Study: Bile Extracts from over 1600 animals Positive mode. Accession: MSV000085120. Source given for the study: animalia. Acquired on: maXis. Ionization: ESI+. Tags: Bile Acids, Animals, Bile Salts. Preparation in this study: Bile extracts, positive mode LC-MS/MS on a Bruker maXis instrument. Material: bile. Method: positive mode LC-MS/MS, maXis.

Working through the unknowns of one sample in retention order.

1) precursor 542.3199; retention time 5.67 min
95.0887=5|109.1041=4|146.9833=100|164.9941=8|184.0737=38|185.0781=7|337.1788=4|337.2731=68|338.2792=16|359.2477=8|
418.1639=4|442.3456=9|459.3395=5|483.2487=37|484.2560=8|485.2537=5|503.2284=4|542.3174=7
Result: Ion C26H50NNaO7P+, likely [M+Na]+ of C26H50NO7P; structure open. Likely class: Glycerophospholipids.
Assigned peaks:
  542.3174: C26H50NNaO7P+ (precursor)
  483.2487: C23H41NaO7P+ (C3H9N lost)
  337.1788: C15H30O6P+
  146.9833: C4H4O4P+

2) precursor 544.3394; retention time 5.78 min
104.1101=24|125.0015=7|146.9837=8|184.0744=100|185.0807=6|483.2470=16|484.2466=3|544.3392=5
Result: Probably LPC 20:4, C28H50NO7P, as [M+H]+.
Assigned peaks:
  544.3392: C28H51NO7P+ (precursor)
  146.9837: C4H4O4P+

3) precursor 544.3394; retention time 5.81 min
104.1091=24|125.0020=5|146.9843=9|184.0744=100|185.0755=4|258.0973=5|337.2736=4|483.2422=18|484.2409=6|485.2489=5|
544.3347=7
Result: Probably LPC 20:4, C28H50NO7P, as [M+H]+.
Assigned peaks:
  544.3347: C28H51NO7P+ (precursor)
  337.2736: C21H37O3+
  146.9843: C4H4O4P+

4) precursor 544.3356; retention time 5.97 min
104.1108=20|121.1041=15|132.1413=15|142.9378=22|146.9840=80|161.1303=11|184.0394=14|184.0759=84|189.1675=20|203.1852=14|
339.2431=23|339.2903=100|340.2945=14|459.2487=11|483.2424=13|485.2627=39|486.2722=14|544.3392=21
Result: A weak lead: LPC 20:4, C28H50NO7P, [M+H]+.
Assigned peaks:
  544.3392: C28H51NO7P+ (precursor)
  485.2627: C25H42O7P+ (C3H9N lost)
  459.2487: C23H40O7P+ (C5H11N lost)
  339.2903: C21H39O3+
  184.0759: C12H10NO+
  184.0394: C11H6NO2+
  146.9840: C4H4O4P+

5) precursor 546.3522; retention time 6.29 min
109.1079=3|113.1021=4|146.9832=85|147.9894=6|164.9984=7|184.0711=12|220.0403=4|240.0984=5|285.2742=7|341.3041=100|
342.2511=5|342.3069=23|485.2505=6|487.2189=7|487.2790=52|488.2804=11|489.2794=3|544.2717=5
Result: Probably LPC 18:0, C26H54NO7P, as [M+Na]+.
Assigned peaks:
  487.2790: C23H45NaO7P+ (C3H9N lost)
  341.3041: C21H41O3+
  146.9832: C4H4O4P+

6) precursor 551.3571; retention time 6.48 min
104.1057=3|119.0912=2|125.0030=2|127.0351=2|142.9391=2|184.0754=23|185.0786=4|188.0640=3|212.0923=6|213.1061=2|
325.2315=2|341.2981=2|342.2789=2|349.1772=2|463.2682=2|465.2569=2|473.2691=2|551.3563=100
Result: By mass alone: 104.1057 C5H14NO+.

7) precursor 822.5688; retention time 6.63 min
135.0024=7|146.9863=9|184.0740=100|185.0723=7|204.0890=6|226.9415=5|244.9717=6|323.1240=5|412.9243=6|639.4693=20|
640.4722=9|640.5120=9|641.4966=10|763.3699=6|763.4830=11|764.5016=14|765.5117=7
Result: Ion C46H81NO9P+, likely [M+H]+ of C46H80NO9P; structure open. This scan alone may not settle the call.
Assigned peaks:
  765.5117: C43H74O9P+ (C3H7N lost)
  763.4830: C43H72O9P+ (C3H9N lost)
  323.1240: C13H24O7P+

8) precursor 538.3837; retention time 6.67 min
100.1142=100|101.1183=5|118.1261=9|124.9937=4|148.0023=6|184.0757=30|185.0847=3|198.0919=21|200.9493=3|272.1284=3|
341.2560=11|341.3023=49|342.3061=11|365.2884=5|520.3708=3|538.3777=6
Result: Ion C27H57NO7P+, likely [M+H]+ of C27H56NO7P; structure open. Likely class: Glycerophospholipids.
Assigned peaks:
  341.3023: C21H41O3+ (C6H16NO4P lost)
  198.0919: C13H12NO+
  184.0757: C12H10NO+
